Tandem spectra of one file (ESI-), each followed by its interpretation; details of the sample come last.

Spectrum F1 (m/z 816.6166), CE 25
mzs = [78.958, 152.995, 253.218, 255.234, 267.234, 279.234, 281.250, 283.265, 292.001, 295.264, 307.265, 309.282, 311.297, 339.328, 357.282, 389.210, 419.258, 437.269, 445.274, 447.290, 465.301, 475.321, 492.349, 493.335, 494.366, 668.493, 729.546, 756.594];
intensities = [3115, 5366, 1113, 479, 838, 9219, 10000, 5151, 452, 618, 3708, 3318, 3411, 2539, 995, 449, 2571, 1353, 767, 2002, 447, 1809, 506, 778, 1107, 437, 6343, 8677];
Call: A weak lead: PC O-36:2, C44H86NO7P, [M+HCOO]-. RT = 716 s.
Peaks:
756.594 C43H83NO7P- loss of C2H4O2
729.546 C41H78O8P- loss of C4H9NO
492.349 C25H51NO6P-
475.321 C25H48O6P-
465.301 C23H46O7P-
447.290 C23H44O6P-
445.274 C23H42O6P-
437.269 C21H42O7P-
419.258 C21H40O6P-
389.210 C19H34O6P-
357.282 C24H37O2-
339.328 C22H43O2-
311.297 C20H39O2-
309.282 C20H37O2-
307.265 C20H35O2-
295.264 C19H35O2-
283.265 C18H35O2-
281.250 C18H33O2-
279.234 C18H31O2-
267.234 C17H31O2-
255.234 C16H31O2-
253.218 C16H29O2-
152.995 C3H6O5P-

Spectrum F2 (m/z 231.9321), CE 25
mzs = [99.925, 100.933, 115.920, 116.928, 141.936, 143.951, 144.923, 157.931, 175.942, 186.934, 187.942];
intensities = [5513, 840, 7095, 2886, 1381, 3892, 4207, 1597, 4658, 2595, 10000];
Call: Reads as inorganic or metal-containing ion. RT = 715 s

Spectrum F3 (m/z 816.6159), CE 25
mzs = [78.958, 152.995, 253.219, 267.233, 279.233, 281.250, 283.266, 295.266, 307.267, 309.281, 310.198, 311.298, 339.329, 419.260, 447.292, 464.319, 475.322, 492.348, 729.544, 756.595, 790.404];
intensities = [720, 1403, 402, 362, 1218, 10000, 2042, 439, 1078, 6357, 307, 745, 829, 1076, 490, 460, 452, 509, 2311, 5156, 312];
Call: A weak lead: PC O-36:2, C44H86NO7P, [M+HCOO]-. RT = 723 s.
Peaks:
756.595 C43H83NO7P- loss of C2H4O2
729.544 C41H78O8P- loss of C4H9NO
492.348 C25H51NO6P-
475.322 C25H48O6P-
447.292 C30H39O3-
419.260 C28H35O3-
309.281 C20H37O2-
295.266 C19H35O2-
283.266 C18H35O2-
281.250 C18H33O2-
279.233 C18H31O2-
253.219 C16H29O2-

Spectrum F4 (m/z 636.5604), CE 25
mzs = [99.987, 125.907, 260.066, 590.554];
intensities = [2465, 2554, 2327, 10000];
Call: Best ion formula, uncertain: C39H74NO5-. RT = 717 s.
Peaks:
590.554 C38H72NO3- loss of CH2O2

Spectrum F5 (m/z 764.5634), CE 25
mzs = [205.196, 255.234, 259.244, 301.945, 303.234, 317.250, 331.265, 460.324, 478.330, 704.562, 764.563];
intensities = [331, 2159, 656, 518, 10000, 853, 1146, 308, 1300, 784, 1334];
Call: Best ion formula, uncertain: C44H79NO7P-. RT = 722 s.
Peaks:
764.563 C44H79NO7P- precursor
331.265 C22H35O2-
317.250 C21H33O2-
303.234 C20H31O2-
259.244 C19H31-
255.234 C16H31O2-

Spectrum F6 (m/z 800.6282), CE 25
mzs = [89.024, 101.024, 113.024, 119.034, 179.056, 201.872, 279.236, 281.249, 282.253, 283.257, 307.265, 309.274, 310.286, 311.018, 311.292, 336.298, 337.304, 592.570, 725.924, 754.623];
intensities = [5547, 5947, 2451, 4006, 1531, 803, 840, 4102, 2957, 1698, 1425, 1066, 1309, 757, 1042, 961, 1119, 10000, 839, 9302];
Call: Best ion formula, uncertain: C45H86NO10-. This ion alone may not settle the call. RT = 721 s

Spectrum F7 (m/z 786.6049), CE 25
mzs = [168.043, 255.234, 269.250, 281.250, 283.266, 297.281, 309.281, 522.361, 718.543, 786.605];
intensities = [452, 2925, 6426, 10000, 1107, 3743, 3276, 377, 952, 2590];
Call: C44H85NO8P-; most likely C44H86NO8P as [M-H]-. No structure assigned. Class: Glycerophospholipids. The spectrum may be mixed. RT = 718 s.
Peaks:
786.605 C44H85NO8P- precursor
718.543 C39H77NO8P- loss of C5H8
309.281 C20H37O2-
297.281 C19H37O2-
283.266 C18H35O2-
281.250 C18H33O2-
269.250 C17H33O2-
255.234 C16H31O2-
168.043 C4H11NO4P-

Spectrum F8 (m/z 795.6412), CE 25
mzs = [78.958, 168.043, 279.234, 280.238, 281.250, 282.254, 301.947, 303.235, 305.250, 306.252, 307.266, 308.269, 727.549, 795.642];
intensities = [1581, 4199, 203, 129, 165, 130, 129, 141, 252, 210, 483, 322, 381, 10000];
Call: Probably SM 41:3;O2, C46H89N2O6P, as [M-H]-. RT = 717 s.
Peaks:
795.642 C46H88N2O6P- precursor
307.266 C20H35O2-
305.250 C20H33O2-
279.234 C18H31O2-
168.043 C4H11NO4P-

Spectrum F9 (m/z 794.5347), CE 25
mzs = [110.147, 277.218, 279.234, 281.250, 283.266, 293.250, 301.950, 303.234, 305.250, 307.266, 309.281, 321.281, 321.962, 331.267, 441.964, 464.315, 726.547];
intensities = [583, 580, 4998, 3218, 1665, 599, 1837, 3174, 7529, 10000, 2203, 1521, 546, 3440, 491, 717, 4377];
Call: Best ion formula, uncertain: C42H78NNaO9P-. This ion alone may not settle the call. RT = 718 s.
Peaks:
726.547 C41H77NO7P- loss of CHNaO2
321.281 C21H37O2-
309.281 C20H37O2-
307.266 C20H35O2-
305.250 C20H33O2-
303.234 C20H31O2-
293.250 C19H33O2-
283.266 C18H35O2-
281.250 C18H33O2-
279.234 C18H31O2-
277.218 C18H29O2-

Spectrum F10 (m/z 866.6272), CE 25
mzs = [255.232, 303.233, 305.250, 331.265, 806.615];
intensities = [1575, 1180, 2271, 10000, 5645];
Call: A weak lead: PC O-40:5, C48H88NO7P, [M+HCOO]-. RT = 722 s.
Peaks:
331.265 C22H35O2-
305.250 C20H33O2-
303.233 C20H31O2-

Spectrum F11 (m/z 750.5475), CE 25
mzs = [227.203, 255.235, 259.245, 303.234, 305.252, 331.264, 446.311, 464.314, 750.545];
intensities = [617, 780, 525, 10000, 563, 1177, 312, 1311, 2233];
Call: Probably PE O-38:5, C43H78NO7P, as [M-H]-. RT = 713 s.
Peaks:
750.545 C43H77NO7P- precursor
331.264 C22H35O2-
303.234 C20H31O2-
227.203 C14H27O2-

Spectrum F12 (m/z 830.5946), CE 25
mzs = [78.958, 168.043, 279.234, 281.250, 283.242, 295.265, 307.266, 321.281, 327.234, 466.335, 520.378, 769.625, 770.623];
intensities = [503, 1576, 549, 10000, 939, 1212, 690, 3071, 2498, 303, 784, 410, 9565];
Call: Best ion formula, uncertain: C45H85NO10P-. The spectrum may be mixed. RT = 717 s.
Peaks:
520.378 C27H55NO6P-
327.234 C22H31O2-
321.281 C21H37O2-
307.266 C20H35O2-
295.265 C19H35O2-
281.250 C18H33O2-
279.234 C18H31O2-
168.043 C8H8O4-•

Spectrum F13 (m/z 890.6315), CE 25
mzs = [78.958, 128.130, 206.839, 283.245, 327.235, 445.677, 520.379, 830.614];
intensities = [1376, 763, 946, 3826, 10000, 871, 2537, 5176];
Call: A weak lead: PC O-42:7, C50H88NO7P, [M+HCOO]-. RT = 722 s.
Peaks:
520.379 C27H55NO6P-
327.235 C22H31O2-
283.245 C21H31-
78.958 O3P-

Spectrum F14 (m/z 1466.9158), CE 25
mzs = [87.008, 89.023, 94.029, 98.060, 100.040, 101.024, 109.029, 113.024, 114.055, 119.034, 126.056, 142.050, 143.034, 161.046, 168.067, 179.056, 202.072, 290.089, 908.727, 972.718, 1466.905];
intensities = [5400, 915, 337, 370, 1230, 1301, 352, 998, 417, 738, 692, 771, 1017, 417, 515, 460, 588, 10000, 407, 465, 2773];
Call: [M-H]- of C73H133N3O26; a weak lead is GM2 d20:1/22:0, CCCCCCCCCCCCCCCC=CC(O)C(COC1OC(CO)C(OC2OC(CO)C(OC3OC(CO)C(O)C(O)C3NC(C)=O)C(OC3(C(=O)O)CC(O)C(NC(C)=O)C(C(O)C(O)CO)O3)C2O)C(O)C1O)NC(=O)CCCCCCCCCCCCCCCCCCCCC or something close to it. Class: Sphingolipids. RT = 720 s.
Ranked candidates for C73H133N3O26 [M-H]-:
GM2 d18:1/24:0, CCCCCCCCCCCCCC=CC(O)C(COC1OC(CO)C(OC2OC(CO)C(OC3OC(CO)C(O)C(O)C3NC(C)=O)C(OC3(C(=O)O)CC(O)C(NC(C)=O)C(C(O)C(O)CO)O3)C2O)C(O)C1O)NC(=O)CCCCCCCCCCCCCCCCCCCCCCC, p=30%
GM2 d20:1/22:0, CCCCCCCCCCCCCCCC=CC(O)C(COC1OC(CO)C(OC2OC(CO)C(OC3OC(CO)C(O)C(O)C3NC(C)=O)C(OC3(C(=O)O)CC(O)C(NC(C)=O)C(C(O)C(O)CO)O3)C2O)C(O)C1O)NC(=O)CCCCCCCCCCCCCCCCCCCCC, p=14%
other, p=56%
Peaks:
1466.905 C73H132N3O26- precursor
972.718 C57H98NO11-
290.089 C11H16NO8-
202.072 C8H12NO5-
179.056 C6H11O6-
168.067 C8H10NO3-
161.046 C6H9O5-
143.034 C4H5N3O3-•
142.050 C6H8NO3-
126.056 C6H8NO2-
119.034 C4H7O4-
114.055 C5H8NO2-

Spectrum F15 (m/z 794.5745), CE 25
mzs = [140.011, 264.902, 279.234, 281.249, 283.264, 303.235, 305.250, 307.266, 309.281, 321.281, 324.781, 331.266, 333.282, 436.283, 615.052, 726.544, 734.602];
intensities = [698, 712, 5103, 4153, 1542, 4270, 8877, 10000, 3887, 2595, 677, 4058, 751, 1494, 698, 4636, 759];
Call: Best ion formula, uncertain: C45H81NO8P-. Class: Glycerophospholipids. The spectrum may be mixed. RT = 718 s.
Peaks:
436.283 C21H43NO6P-
321.281 C21H37O2-
309.281 C20H37O2-
307.266 C20H35O2-
305.250 C20H33O2-
303.235 C20H31O2-
283.264 C18H35O2-
281.249 C18H33O2-
279.234 C18H31O2-

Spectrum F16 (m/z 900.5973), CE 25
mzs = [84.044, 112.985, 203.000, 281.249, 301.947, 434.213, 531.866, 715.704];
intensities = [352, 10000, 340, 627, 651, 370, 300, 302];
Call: A weak lead: PC 36:1, C44H86NO8P, [M+CF3COO]-. This ion alone may not settle the call. RT = 717 s.
Peaks:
281.249 C18H33O2-

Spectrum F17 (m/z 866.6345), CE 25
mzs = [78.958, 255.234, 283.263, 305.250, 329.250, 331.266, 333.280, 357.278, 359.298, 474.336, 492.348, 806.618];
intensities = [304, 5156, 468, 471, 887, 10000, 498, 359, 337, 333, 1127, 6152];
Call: A weak lead: PC O-40:5, C48H88NO7P, [M+HCOO]-. RT = 714 s.
Peaks:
492.348 C25H51NO6P-
333.280 C22H37O2-
331.266 C22H35O2-
329.250 C22H33O2-
305.250 C20H33O2-
255.234 C16H31O2-

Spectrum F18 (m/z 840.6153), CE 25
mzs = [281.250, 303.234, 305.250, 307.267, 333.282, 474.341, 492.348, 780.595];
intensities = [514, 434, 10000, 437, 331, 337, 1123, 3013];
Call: A weak lead: PC O-38:4, C46H86NO7P, [M+HCOO]-. RT = 714 s.
Peaks:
780.595 C45H83NO7P- loss of C2H4O2
492.348 C25H51NO6P-
305.250 C20H33O2-
303.234 C20H31O2-
281.250 C18H33O2-

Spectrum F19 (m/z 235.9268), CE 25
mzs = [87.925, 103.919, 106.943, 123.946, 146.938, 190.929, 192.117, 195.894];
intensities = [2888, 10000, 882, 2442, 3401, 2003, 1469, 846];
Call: Reads as inorganic or metal-containing ion. RT = 719 s

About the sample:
Organism: Homo sapiens
Instrument: ABI Sciex 6600 TripleTOF
Preparation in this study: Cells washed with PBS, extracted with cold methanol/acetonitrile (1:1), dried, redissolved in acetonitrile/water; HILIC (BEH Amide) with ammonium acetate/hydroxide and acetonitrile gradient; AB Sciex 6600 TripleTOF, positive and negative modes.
Material: Cultured cells
Genotype: circLARP2 knockout
Strain: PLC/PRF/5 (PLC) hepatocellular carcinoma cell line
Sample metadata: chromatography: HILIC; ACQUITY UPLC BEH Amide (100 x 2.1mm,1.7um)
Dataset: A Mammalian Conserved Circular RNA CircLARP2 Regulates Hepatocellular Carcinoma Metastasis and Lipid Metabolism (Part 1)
